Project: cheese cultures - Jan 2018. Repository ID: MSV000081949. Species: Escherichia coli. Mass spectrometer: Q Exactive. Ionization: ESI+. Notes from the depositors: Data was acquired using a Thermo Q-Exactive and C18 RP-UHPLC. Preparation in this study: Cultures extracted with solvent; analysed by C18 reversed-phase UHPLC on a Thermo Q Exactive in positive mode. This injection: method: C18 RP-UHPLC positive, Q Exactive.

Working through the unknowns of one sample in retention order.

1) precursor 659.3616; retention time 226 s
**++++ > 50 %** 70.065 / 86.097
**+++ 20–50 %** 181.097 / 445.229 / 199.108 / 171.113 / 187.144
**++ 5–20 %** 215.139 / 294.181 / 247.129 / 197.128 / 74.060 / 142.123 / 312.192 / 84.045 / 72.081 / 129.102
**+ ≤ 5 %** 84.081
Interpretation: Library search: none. Tentative formulas, best first: C29H51N6O11+, score 0.09. By mass alone: 171.113 C8H15N2O2+, 142.123 C8H16NO+, 129.102 C6H13N2O+, 86.097 C5H12N+, 84.045 C4H6NO+, 74.060 C3H8NO+, 72.081 C4H10N+, 70.065 C4H8N+. Commonly read as 86.097 (leucine or isoleucine immonium), 70.065 (proline immonium), though other structures fit.

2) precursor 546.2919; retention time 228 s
**++++ > 50 %** 70.065 [C4H8N+] / 233.128 [C13H17N2O2+] / 261.123 [C14H17N2O3+]
**+++ 20–50 %** 116.070 [C5H10NO2+] / 376.186 [C19H26N3O5+]
**++ 5–20 %** 136.076 [C8H10NO+] / 143.118 [C7H15N2O+] / 279.133 [C14H19N2O4+] / 72.081 [C4H10N+] / 171.113 [C8H15N2O2+] / 268.165 [C13H22N3O3+] / 234.132
**+ ≤ 5 %** 262.127
Interpretation: Tentatively CC(N)C(=O)NC(C(=O)N1CCCC1C(=O)NC(Cc1ccc(O)cc1)C(=O)N1CCCC1C(=O)O)C(C)C or a related isomer (C27H39N5O7, [M+H]+). Confidence 0.57.
Possible structures for C27H39N5O7 [M+H]+ (probability): CC(N)C(=O)NC(C(=O)N1CCCC1C(=O)NC(Cc1ccc(O)cc1)C(=O)N1CCCC1C(=O)O)C(C)C 57%; not listed 43%

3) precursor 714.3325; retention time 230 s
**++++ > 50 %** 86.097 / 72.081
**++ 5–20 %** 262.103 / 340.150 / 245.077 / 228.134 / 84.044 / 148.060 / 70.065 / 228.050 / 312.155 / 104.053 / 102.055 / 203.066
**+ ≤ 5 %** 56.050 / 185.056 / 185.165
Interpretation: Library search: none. Formula: undetermined. By mass alone: 102.055 C4H8NO2+, 86.097 C5H12N+, 84.044 C4H6NO+, 72.081 C4H10N+, 70.065 C4H8N+. Commonly read as 86.097 (leucine or isoleucine immonium), though other structures fit.

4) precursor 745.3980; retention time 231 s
**++++ > 50 %** 131.081 [C5H11N2O2+]
**+++ 20–50 %** 86.060 [C4H8NO+] / 114.055 [C5H8NO2+]
**++ 5–20 %** 149.092 [C5H13N2O3+] / 70.065 [C4H8N+] / 116.071 [C5H10NO2+] / 113.060 [C6H9O2+] / 226.118 [C10H16N3O3+] / 113.071 [C5H9N2O+]
Interpretation: Tentatively CC(=CC(=O)N(O)CCCC(N)C(=O)OCCC(C)=CC(=O)N(O)CCCC(N)C(=O)OCCC(C)=CC(=O)N(O)CCCC(N)C(=O)O)CCO or a related isomer (C33H56N6O13, [M+H]+). Confidence 0.52.
Possible structures for C33H56N6O13 [M+H]+ (probability): CC(=CC(=O)N(O)CCCC(N)C(=O)OCCC(C)=CC(=O)N(O)CCCC(N)C(=O)OCCC(C)=CC(=O)N(O)CCCC(N)C(=O)O)CCO 40%; Des(diserylglycyl)ferrirhodin, CC(=CC(=O)N(O)CCCC(N)C(O)=NC(CCCN(O)C(=O)C=C(C)CCO)C(O)=NC(CCCN(O)C(=O)C=C(C)CCO)C(=O)O)CCO 17%; not listed 43%

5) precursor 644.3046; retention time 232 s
**++++ > 50 %** 70.065 [C4H8N+] / 125.071 [C6H9N2O+]
**+++ 20–50 %** 86.097 [C5H12N+] / 72.081 [C4H10N+] / 159.092 [C10H11N2+] / 256.144 [C15H18N3O+] / 284.139 [C16H18N3O2+]
**++ 5–20 %** 84.044 [C4H6NO+] / 84.081 [C5H10N+] / 244.093 [C9H14N3O5+] / 129.102 [C6H13N2O+] / 133.061 [C4H9N2O3+] / 183.149 [C10H19N2O+] / 399.167 [C20H23N4O5+] / 170.060 [C11H8NO+] / 155.081 [C7H11N2O2+] / 102.055 [C4H8NO2+] / 104.053
Interpretation: Likely formula C30H41N7O9 ([M+H]+, ion C30H42N7O9+). Confidence 0.90.
Possible structures for C30H41N7O9 [M+H]+ (probability): CC(C)C(NC(=O)C(CCC(N)=O)NC(=O)C(CC(=O)O)NC(=O)C(Cc1c[nH]c2ccccc12)NC(=O)C1CCCN1)C(=O)O (in silico) 19%; not listed 81%

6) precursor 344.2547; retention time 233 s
**++++ > 50 %** 86.096 [C5H12N+]
**+++ 20–50 %** 199.180 [C11H23N2O+]
**++ 5–20 %** 227.175 [C12H23N2O2+] / 231.170 [C11H23N2O3+]
Interpretation: Tentatively Leu-Ile-Val, CCC(C)C(NC(=O)C(N)CC(C)C)C(=O)NC(C(=O)O)C(C)C or a related isomer (C17H33N3O4, [M+H]+). Confidence 0.52.
Possible structures for C17H33N3O4 [M+H]+ (probability): Ile-Ile-Val, CCC(C)C(N)C(=O)NC(C(=O)NC(C(=O)O)C(C)C)C(C)CC 18%; Leu-Ile-Val, CCC(C)C(NC(=O)C(N)CC(C)C)C(=O)NC(C(=O)O)C(C)C 7%; Ile-Leu-Val, CCC(C)C(N)C(=O)NC(CC(C)C)C(=O)NC(C(=O)O)C(C)C 7%; Leu-Leu-Val, CC(C)CC(N)C(=O)NC(CC(C)C)C(=O)NC(C(=O)O)C(C)C 5%; not listed 63%

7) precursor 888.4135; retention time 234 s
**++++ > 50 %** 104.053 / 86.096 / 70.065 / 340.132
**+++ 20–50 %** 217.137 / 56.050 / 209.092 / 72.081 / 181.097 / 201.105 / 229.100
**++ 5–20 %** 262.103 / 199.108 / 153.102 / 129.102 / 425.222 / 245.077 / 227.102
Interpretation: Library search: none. Formula: undetermined. By mass alone: 153.102 C8H13N2O+, 129.102 C6H13N2O+, 86.096 C5H12N+, 72.081 C4H10N+, 70.065 C4H8N+, 56.050 C3H6N+. Commonly read as 86.096 (leucine or isoleucine immonium), 70.065 (proline immonium), though other structures fit.

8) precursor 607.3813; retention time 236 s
**++++ > 50 %** 213.123 [C10H17N2O3+] / 197.128 [C10H17N2O2+] / 70.065 [C4H8N+]
**+++ 20–50 %** 296.196 [C15H26N3O3+] / 169.133 [C9H17N2O+]
**++ 5–20 %** 395.265 [C20H35N4O4+] / 116.071 [C5H10NO2+] / 367.270 / 72.081 [C4H10N+] / 214.127 / 136.076 [C8H10NO+]
**+ ≤ 5 %** 86.097 [C5H12N+] / 84.044 [C4H6NO+]
Interpretation: Tentatively CC(C)C(NC(=O)C1CCCN1)C(=O)NC(C(=O)NC(C(=O)N1CCCC1C(=O)N1CCCC1C(=O)O)C(C)C)C(C)C or a related isomer (C30H50N6O7, [M+H]+). Confidence 0.62.
Possible structures for C30H50N6O7 [M+H]+ (probability): CC(C)C(NC(=O)C1CCCN1)C(=O)NC(C(=O)NC(C(=O)N1CCCC1C(=O)N1CCCC1C(=O)O)C(C)C)C(C)C 62%; not listed 38%
